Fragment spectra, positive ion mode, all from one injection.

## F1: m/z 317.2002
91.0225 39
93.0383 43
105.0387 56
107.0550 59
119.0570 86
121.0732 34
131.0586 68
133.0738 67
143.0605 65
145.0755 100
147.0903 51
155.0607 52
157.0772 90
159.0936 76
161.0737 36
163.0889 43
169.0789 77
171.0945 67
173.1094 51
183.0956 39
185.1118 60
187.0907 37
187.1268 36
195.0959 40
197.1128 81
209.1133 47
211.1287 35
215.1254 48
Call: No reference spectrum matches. Formula: undetermined. Fragments with one fitting formula: 155.0607 C10H7N2+, 145.0755 C9H9N2+, 143.0605 C9H7N2+. Eluted at 1.6 min.

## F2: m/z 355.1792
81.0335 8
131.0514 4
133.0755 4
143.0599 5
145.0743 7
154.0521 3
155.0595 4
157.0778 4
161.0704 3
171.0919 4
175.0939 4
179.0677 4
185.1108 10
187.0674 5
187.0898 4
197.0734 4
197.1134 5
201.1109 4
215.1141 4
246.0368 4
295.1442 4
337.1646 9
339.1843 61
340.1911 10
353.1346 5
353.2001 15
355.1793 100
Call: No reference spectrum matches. Tentative formulas, best first: C17H28N2O4P+, score 0.57. The first would be C17H27N2O4P as [M+H]+. Under C17H28N2O4P+: fragments: 171.0919 C11H11N2+, 161.0704 C9H9N2O+, 155.0595 C10H7N2+, 143.0599 C9H7N2+, 133.0755 C8H9N2+, 81.0335 C5H5O+. Eluted at 1.6 min.

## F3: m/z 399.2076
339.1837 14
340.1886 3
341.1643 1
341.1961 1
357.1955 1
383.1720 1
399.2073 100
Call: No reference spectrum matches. Tentative formulas, best first: C22H33NaO3P+, score 0.09. Eluted at 1.6 min.

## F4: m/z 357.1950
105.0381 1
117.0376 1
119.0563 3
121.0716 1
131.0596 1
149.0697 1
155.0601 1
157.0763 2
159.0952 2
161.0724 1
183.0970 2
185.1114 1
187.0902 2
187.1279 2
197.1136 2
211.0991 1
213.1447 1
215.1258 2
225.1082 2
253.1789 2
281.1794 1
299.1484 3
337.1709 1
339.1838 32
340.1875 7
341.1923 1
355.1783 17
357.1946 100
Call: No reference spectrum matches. Tentative formulas, best first: C17H30N2O4P+, score 0.51. The first would be C17H29N2O4P as [M+H]+. Under C17H30N2O4P+: fragments: 339.1838 C17H28N2O3P+, 157.0763 C10H9N2+. Neutral losses: H2O to 339.1838. Eluted at 1.6 min.

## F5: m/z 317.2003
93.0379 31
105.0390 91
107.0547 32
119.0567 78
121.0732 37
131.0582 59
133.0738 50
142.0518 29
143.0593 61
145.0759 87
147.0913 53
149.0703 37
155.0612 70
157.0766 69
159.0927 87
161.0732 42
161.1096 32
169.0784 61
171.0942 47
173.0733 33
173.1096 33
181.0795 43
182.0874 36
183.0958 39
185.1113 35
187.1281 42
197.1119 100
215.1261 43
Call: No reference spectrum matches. Formula: undetermined. Fragments with one fitting formula: 145.0759 C9H9N2+. Eluted at 1.6 min.

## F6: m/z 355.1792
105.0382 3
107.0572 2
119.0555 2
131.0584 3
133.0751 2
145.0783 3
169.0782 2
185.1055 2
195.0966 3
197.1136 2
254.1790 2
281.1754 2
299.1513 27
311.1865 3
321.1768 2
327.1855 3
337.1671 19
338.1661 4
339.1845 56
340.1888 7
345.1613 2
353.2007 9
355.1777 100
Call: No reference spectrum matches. Tentative formulas, best first: C15H31O7S+, score 0.16; C18H28ClN2O3+, score 0.11. Neutral losses: H2O to 337.1671. Eluted at 1.7 min.

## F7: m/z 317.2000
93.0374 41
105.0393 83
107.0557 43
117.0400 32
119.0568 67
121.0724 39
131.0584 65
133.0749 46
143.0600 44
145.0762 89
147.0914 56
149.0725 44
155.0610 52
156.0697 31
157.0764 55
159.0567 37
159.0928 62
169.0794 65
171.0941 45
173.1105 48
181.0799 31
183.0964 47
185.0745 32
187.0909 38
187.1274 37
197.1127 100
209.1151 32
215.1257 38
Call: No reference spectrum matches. Formula: undetermined. Fragments with one fitting formula: 157.0764 C10H9N2+, 145.0762 C9H9N2+, 143.0600 C9H7N2+. Eluted at 1.7 min.

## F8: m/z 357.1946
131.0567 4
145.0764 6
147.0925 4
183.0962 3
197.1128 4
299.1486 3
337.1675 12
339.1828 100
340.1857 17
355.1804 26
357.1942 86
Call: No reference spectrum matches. Tentative formulas, best first: C17H30N2O4P+, score 0.66. The first would be C17H29N2O4P as [M+H]+. Under C17H30N2O4P+: peaks explained: 339.1828 C17H28N2O3P+, 145.0764 C9H9N2+. Neutral losses: H2O to 339.1828. Eluted at 1.7 min.

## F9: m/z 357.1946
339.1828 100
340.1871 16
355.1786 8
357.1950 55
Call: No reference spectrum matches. Tentative formulas, best first: C17H30N2O4P+, score 0.78. The first would be C17H29N2O4P as [M+H]+. Neutral losses: H2O to 339.1828. Eluted at 1.7 min.

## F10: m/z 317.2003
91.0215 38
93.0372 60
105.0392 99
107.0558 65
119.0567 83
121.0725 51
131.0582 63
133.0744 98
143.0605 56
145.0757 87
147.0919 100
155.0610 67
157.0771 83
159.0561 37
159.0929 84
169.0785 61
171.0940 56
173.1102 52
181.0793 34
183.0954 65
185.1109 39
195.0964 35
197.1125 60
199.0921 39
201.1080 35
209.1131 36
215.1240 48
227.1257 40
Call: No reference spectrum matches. Formula: undetermined. Fragments with one fitting formula: 155.0610 C10H7N2+, 145.0757 C9H9N2+, 143.0605 C9H7N2+. Eluted at 1.7 min.

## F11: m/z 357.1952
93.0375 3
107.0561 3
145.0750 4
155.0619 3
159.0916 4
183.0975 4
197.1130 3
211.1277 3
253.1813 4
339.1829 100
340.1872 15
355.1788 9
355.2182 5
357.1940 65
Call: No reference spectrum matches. Tentative formulas, best first: C17H30N2O4P+, score 0.31. Neutral losses: H2O to 339.1829. Eluted at 1.7 min.

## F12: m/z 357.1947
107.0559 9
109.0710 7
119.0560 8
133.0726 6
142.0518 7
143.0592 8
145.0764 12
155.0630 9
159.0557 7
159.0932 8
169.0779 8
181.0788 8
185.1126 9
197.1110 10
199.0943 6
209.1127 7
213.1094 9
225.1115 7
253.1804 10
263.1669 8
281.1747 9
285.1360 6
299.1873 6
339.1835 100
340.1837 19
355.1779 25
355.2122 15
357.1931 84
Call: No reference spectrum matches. Tentative formulas, best first: C17H30N2O4P+, score 0.57. The first would be C17H29N2O4P as [M+H]+. Under C17H30N2O4P+: assigned ions: 339.1835 C17H28N2O3P+, 285.1360 C13H22N2O3P+, 159.0557 C9H7N2O+, 145.0764 C9H9N2+. Neutral losses: H2O to 339.1835. Eluted at 1.8 min.

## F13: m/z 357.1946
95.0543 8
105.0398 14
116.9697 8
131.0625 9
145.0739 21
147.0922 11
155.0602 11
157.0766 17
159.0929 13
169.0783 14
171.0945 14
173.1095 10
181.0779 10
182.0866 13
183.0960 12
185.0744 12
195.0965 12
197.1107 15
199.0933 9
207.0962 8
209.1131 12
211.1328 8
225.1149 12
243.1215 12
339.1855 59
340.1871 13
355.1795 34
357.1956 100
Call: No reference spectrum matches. Formula: undetermined. Eluted at 1.8 min.

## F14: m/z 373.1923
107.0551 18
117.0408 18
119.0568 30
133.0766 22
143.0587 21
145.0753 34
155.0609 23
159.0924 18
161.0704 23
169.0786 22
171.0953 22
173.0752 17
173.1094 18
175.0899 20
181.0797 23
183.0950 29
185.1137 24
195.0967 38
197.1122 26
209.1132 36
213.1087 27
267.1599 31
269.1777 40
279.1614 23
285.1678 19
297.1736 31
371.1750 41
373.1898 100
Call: Best ion formula, uncertain: C24H25N2O2+. This scan alone may not settle the call. Much of the strong signal is not assigned to this ion. Eluted at 1.9 min.

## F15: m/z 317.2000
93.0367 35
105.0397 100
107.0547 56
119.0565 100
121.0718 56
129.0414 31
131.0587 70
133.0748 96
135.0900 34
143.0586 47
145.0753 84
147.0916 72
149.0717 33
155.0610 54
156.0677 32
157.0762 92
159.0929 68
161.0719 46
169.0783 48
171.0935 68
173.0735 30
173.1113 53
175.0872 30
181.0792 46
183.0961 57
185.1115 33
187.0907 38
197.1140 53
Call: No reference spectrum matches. Formula: undetermined. Fragments with one fitting formula: 157.0762 C10H9N2+. Eluted at 1.9 min.

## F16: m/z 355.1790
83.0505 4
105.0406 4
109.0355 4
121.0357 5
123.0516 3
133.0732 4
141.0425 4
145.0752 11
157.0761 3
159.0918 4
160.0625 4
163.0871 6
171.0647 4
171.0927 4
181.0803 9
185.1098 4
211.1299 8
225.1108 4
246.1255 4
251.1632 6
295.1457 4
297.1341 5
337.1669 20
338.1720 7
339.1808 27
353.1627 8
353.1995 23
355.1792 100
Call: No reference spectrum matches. Formula: undetermined. Neutral losses: H2O to 337.1669. Fragments with one fitting formula: 157.0761 C10H9N2+. Eluted at 1.9 min.

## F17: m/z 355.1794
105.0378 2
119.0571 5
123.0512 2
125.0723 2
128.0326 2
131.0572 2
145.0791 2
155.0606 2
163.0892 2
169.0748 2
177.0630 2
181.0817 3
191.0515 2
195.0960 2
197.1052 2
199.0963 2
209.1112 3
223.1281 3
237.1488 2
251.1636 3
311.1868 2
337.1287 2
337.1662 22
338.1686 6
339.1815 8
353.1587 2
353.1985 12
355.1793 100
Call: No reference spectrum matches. Formula: undetermined. Fragments with one fitting formula: 155.0606 C10H7N2+. Eluted at 1.9 min.

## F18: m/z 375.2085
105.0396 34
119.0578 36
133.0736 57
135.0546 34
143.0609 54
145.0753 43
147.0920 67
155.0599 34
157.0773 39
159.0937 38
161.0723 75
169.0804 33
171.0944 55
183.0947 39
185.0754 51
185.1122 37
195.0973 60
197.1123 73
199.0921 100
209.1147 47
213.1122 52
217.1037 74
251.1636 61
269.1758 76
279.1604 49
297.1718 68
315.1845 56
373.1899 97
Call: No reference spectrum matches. Formula: undetermined. Fragments with one fitting formula: 143.0609 C9H7N2+. Eluted at 1.9 min.

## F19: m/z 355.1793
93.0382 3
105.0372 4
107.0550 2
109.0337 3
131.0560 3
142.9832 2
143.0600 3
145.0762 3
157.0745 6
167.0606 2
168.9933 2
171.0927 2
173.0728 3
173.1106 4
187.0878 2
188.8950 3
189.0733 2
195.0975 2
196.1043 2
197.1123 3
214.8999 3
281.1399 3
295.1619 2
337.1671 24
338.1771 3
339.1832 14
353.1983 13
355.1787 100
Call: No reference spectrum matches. Formula: undetermined. Neutral losses: H2O to 337.1671. Fragments with one fitting formula: 145.0762 C9H9N2+, 143.0600 C9H7N2+. Eluted at 2.0 min.

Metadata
Source: Sarcophyton glaucum
Instrument: maXis
Sample metadata: extract: dichloromethane-methanol (1:1); latitude and longitude as deposited: 7.27 N, 134.53 E; strain: S. glaucum clade F; setting: Short Drop-Off; material: soft coral crude extract; method: C18 reverse phase, ESI positive, maXis
Title: Sarcophyton coral samples from Palau
Tags: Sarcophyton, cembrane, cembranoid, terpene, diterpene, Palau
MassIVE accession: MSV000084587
